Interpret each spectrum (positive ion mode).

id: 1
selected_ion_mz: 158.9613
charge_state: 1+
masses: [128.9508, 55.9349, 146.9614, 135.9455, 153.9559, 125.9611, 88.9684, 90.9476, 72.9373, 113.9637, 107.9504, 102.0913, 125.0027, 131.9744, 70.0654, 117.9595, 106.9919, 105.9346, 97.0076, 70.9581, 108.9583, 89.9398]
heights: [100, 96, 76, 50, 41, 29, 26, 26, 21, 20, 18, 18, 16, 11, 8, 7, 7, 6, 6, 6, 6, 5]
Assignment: Likely inorganic or metal-containing ion. Confidence 0.80. RT 3.9 min.

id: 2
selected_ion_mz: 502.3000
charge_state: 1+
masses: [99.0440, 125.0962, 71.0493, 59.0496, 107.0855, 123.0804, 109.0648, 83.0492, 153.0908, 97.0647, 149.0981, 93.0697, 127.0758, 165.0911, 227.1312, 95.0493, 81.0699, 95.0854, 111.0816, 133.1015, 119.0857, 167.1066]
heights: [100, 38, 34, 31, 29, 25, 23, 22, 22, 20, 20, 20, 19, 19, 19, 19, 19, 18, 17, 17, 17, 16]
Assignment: Ion formula probably C25H44NO9+. Another ion of the same compound would help confirm this. Confidence 0.85. RT 3.8 min.
Peaks: 59.0496 C3H7O+; 71.0493 C4H7O+; 81.0699 C6H9+; 83.0492 C5H7O+; 93.0697 C7H9+; 95.0493 C6H7O+; 95.0854 C7H11+; 97.0647 C6H9O+; 99.0440 C5H7O2+; 107.0855 C8H11+; 109.0648 C7H9O+; 111.0816 C7H11O+; 119.0857 C9H11+; 127.0758 C7H11O2+; 133.1015 C10H13+; 153.0908 C9H13O2+; 165.0911 C10H13O2+; 167.1066 C10H15O2+

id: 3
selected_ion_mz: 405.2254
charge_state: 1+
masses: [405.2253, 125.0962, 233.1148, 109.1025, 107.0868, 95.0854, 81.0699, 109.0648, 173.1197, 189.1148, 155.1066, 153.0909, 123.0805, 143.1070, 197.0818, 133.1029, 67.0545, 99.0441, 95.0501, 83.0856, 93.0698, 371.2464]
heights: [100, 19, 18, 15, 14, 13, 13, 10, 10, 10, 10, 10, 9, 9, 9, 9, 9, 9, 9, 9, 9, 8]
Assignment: By mass alone: 107.0868 C8H11+, 95.0854 C7H11+, 95.0501 C6H7O+, 93.0698 C7H9+, 83.0856 C6H11+, 81.0699 C6H9+, 67.0545 C5H7+. No confident formula. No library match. RT 3.9 min.

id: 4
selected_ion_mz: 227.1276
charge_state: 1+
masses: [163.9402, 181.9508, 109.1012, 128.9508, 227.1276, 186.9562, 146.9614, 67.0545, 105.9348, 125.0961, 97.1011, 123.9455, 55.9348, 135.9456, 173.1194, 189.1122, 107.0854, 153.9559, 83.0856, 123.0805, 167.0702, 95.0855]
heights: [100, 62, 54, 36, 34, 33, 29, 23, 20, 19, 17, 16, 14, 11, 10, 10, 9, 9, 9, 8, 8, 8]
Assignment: Ion formula C12H19O4+; adduct and structure open. This scan alone may not settle the call. Some main peaks are unassigned, so the spectrum may be mixed. RT 3.9 min.

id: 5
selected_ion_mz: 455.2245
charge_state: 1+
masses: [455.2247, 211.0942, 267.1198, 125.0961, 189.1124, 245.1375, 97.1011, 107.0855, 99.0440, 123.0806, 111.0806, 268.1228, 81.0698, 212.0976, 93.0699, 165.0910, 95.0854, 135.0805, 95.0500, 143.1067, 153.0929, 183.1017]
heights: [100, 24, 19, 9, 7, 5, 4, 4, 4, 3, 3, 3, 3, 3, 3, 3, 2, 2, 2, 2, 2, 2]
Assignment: Ion formula probably C21H36NaO9+. RT 3.9 min.
Peaks: 81.0698 C6H9+; 93.0699 C7H9+; 95.0500 C6H7O+; 95.0854 C7H11+; 97.1011 C7H13+; 99.0440 C5H7O2+; 107.0855 C8H11+; 111.0806 C7H11O+; 135.0805 C9H11O+; 143.1067 C8H15O2+; 165.0910 C10H13O2+; 183.1017 C10H15O3+; 189.1124 C9H17O4+; 211.0942 C9H16NaO4+; 267.1198 C12H20NaO5+ (loss of C9H16O4); 455.2247 precursor

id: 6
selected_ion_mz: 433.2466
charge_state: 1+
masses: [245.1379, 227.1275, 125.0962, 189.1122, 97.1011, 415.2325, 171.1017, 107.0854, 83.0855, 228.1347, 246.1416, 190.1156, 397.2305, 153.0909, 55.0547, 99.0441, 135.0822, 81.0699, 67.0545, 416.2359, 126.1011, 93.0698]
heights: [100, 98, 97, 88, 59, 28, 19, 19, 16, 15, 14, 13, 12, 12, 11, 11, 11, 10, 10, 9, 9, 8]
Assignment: Probably not a sample metabolite as such: magnesium adduct ion, MgC18H39N3O5S+. Confidence 0.54. RT 3.9 min.

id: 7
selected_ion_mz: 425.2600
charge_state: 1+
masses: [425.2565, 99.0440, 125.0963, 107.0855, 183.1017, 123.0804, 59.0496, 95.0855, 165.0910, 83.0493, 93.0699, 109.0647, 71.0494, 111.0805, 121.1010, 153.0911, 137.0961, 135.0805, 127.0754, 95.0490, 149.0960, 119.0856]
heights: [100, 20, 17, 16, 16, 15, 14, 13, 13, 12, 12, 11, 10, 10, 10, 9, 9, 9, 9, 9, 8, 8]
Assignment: By mass alone: 121.1010 C9H13+, 119.0856 C9H11+, 107.0855 C8H11+, 95.0855 C7H11+, 93.0699 C7H9+, 59.0496 C3H7O+. No confident formula. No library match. RT 3.9 min.

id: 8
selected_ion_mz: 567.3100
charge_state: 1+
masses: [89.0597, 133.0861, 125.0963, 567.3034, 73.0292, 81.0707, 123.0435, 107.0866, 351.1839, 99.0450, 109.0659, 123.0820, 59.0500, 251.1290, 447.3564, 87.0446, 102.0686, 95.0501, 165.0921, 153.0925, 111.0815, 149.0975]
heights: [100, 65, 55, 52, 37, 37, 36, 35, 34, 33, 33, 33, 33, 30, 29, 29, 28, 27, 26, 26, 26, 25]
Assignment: By mass alone: 111.0815 C7H11O+, 109.0659 C7H9O+, 107.0866 C8H11+, 99.0450 C5H7O2+, 95.0501 C6H7O+, 89.0597 C4H9O2+, 87.0446 C4H7O2+, 81.0707 C6H9+, 73.0292 C3H5O2+, 59.0500 C3H7O+. No confident formula. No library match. RT 3.8 min.

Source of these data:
Organism or sample type: Homo sapiens
Mass spectrometer: Q Exactive
Preparation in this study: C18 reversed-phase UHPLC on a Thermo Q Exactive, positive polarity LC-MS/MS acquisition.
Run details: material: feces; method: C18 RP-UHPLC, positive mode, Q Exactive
Study: ONR HumanStudy
